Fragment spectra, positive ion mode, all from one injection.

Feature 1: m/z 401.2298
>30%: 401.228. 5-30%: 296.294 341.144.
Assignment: Composition C22H34NaO5+; not identified further. This ion alone may not settle the call. tR 4.9 min.

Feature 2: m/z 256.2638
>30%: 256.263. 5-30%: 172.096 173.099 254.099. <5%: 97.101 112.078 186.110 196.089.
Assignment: Ion formula probably C16H34NO+. tR 9.2 min.

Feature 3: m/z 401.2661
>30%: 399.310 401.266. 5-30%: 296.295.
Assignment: Composition C23H38NaO4+; not identified further. This ion alone may not settle the call. tR 7.2 min.

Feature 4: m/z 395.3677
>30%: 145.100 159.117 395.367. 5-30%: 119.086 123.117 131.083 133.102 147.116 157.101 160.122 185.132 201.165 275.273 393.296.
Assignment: Ion formula probably C29H47+. tR 10.0 min.

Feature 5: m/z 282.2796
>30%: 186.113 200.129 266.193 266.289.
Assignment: Composition C18H36NO+; not identified further. Much of the strong signal is not assigned to this ion. tR 10.1 min.

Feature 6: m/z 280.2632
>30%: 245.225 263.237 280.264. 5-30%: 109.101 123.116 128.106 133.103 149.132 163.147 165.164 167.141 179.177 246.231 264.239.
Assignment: Neutral losses: NH3 to 263.237, H2O + NH3 to 245.225. Probably FA 18:2 amide, C18H33NO, as [M+H]+. tR 7.1 min.

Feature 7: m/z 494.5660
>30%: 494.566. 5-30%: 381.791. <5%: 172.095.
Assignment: Composition C34H72N+; not identified further. A better scan would help confirm this. tR 9.7 min.

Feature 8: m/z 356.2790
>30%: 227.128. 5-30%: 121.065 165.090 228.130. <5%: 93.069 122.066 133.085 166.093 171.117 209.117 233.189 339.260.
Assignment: Tentatively CC(C)(C)CC(C)(C)c1ccc(OCCOCCOCCO)cc1 (C20H34O4, [M+NH4]+). tR 5.5 min.
Possible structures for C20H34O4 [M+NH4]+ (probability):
  CC(C)(C)CC(C)(C)c1ccc(OCCOCCOCCO)cc1, p=0.62
  CCCCCC(C)(C)c1ccc(OCCOCCOCCO)cc1, p=0.06
  none of these, p=0.32

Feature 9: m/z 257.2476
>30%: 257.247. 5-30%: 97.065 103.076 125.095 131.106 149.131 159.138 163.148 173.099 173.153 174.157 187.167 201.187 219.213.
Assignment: Composition C16H33O2+; not identified further. A better scan would help confirm this. tR 8.7 min.

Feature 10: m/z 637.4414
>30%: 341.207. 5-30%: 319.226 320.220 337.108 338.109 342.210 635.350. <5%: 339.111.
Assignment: Ion formula probably C35H61N2O8+. tR 6.4 min.

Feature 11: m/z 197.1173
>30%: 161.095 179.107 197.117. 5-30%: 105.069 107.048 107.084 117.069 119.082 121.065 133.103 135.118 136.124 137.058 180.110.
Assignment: Neutral losses: H2O to 179.107, 2 H2O to 161.095. Likely Loliolide, CC1(C)CC(O)CC2(C)OC(=O)C=C12 (C11H16O3, [M+H]+). Class: Benzofurans. tR 2.8 min.
Possible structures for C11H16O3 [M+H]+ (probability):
  Loliolide, CC1(C)CC(O)CC2(C)OC(=O)C=C12, p=0.81
  none of these, p=0.19

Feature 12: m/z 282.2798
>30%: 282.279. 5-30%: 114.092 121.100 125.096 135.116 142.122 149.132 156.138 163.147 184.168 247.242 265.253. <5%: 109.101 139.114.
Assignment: Neutral losses: NH3 to 265.253, H2O + NH3 to 247.242. Tentatively the lipid FA 18:1 amide (C18H35NO, [M+H]+). tR 7.9 min.

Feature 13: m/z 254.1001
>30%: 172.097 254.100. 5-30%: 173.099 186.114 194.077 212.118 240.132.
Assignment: Likely formula C10H17NO5 ([M+Na]+, ion C10H17NNaO5+). A better scan would help confirm this. tR 9.9 min.
Possible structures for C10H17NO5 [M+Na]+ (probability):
  2-[acetyl(2-acetyloxyethyl)amino]ethyl acetate, CC(=O)OCCN(CCOC(C)=O)C(C)=O, p=0.33
  none of these, p=0.67

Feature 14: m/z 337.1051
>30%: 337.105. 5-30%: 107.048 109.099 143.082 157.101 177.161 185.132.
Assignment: Ion formula probably C18H18NaO5+. tR 3.1 min.

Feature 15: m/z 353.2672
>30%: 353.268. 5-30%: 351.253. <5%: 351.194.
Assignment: Ion formula probably C19H38NaO4+. A better scan would help confirm this. tR 7.8 min.

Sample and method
Organism or sample type: Cyanobacteria
Instrument: maXis
Project: Cyanobacteria Plate 32 33 34
